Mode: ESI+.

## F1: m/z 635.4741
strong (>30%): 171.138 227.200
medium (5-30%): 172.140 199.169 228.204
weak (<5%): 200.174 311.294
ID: Fragments: 227.200 C14H27O2+, 199.169 C12H23O2+, 171.138 C10H19O2+. Tentatively CCCCCCCCCCCC(=O)OCCOCCOCCOCCOCCOCCOCCOC(=O)CCCCCCC or a related isomer (C34H66O10, [M+H]+). RT 6.5 min.
Chance of each structure for C34H66O10 [M+H]+: CCCCCCCCCCCC(=O)OCCOCCOCCOCCOCCOCCOCCOC(=O)CCCCCCC 0.69; something else 0.31

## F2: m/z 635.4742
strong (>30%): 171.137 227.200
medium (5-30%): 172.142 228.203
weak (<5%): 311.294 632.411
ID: Fragment formulas: 227.200 C14H27O2+, 171.137 C10H19O2+. Tentatively CCCCCCCCCCCC(=O)OCCOCCOCCOCCOCCOCCOCCOC(=O)CCCCCCC or a related isomer (C34H66O10, [M+H]+). RT 6.5 min.
Chance of each structure for C34H66O10 [M+H]+: CCCCCCCCCCCC(=O)OCCOCCOCCOCCOCCOCCOCCOC(=O)CCCCCCC 0.69; something else 0.31

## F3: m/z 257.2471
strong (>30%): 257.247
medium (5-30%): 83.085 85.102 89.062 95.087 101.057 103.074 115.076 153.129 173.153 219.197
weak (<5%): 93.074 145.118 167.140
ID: Peaks explained: 173.153 C10H21O2+, 83.085 C6H11+. Composition C16H33O2+; not identified further. RT 6.5 min.

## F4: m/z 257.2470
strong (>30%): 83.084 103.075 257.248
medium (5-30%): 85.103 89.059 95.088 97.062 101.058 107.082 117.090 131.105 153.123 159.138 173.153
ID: Fragment formulas: 173.153 C10H21O2+, 159.138 C9H19O2+, 117.090 C6H13O2+, 103.075 C5H11O2+. Composition C16H33O2+; not identified further. RT 6.5 min.

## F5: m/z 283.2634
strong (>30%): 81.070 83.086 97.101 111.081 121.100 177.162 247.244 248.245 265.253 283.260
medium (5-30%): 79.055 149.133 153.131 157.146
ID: Precursor loses H2O to 265.253. Assigned ions: 265.253 C18H33O+, 121.100 C9H13+, 111.081 C7H11O+, 97.101 C7H13+, 83.086 C6H11+, 81.070 C6H9+. Composition C18H35O2+; not identified further. RT 6.6 min.

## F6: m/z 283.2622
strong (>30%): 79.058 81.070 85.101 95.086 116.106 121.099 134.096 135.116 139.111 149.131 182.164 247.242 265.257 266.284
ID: Precursor loses 2 H2O to 247.242. Fragments: 247.242 C18H31+, 139.111 C9H15O+, 135.116 C10H15+, 95.086 C7H11+, 85.101 C6H13+, 81.070 C6H9+. Composition C18H35O2+; not identified further. RT 6.6 min.

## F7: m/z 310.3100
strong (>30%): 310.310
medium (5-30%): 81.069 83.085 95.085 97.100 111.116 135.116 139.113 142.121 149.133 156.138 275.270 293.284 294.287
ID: Precursor loses NH3 to 293.284. Peaks explained: 293.284 C20H37O+, 83.085 C6H11+. Composition C20H40NO+; not identified further. Likely class: Fatty Acyls. RT 6.7 min.

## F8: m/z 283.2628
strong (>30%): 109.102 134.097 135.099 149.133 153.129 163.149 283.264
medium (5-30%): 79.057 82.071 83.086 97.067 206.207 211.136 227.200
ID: Precursor loses C4H8 to 227.200. Peaks explained: 227.200 C14H27O2+, 149.133 C11H17+, 83.086 C6H11+. Best ion formula, uncertain: C18H35O2+. RT 6.7 min.

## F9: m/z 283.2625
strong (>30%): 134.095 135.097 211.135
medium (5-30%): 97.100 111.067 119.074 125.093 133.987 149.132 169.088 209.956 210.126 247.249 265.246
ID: Assigned ions: 149.132 C11H17+, 97.100 C7H13+. Best ion formula, uncertain: C18H35O2+. RT 6.7 min.

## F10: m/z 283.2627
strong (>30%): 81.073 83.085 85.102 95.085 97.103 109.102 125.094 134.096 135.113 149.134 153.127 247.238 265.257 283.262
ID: Peaks explained: 109.102 C8H13+, 95.085 C7H11+, 83.085 C6H11+. Composition C18H35O2+; not identified further. RT 6.7 min.

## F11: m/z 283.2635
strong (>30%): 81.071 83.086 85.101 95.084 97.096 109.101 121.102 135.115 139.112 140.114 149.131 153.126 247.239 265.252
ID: Precursor loses H2O to 265.252. Composition C18H35O2+; not identified further. This scan alone may not settle the call. RT 6.7 min.

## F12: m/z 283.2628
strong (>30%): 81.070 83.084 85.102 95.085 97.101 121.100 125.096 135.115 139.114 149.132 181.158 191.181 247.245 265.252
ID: Precursor loses H2O to 265.252. Assigned ions: 265.252 C18H33O+, 181.158 C12H21O+, 97.101 C7H13+, 95.085 C7H11+. Composition C18H35O2+; not identified further. RT 6.8 min.

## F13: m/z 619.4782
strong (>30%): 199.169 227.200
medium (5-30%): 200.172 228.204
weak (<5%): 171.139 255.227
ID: Best ion formula, uncertain: C34H67O9+. This ion alone may not settle the call. RT 7.1 min.

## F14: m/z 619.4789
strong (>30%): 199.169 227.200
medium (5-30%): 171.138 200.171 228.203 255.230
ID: Best ion formula, uncertain: C34H67O9+. This ion alone may not settle the call. RT 7.2 min.

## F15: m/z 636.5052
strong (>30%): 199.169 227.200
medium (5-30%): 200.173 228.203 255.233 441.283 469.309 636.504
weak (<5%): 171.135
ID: Assigned ions: 255.233 C16H31O2+, 227.200 C14H27O2+, 199.169 C12H23O2+. Tentatively CCCCCCCCCCCC(=O)OCCOCCOCCOCCOCCOCCOC(=O)CCCCCCCCC or a related isomer (C34H66O9, [M+NH4]+). RT 7.2 min.
Chance of each structure for C34H66O9 [M+NH4]+: CCCCCCCCCCCC(=O)OCCOCCOCCOCCOCCOCCOC(=O)CCCCCCCCC 0.62; something else 0.38

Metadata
Species: Homo sapiens
MS platform: maXis
This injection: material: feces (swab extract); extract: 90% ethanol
Title: AMG 500 09202016
Tags: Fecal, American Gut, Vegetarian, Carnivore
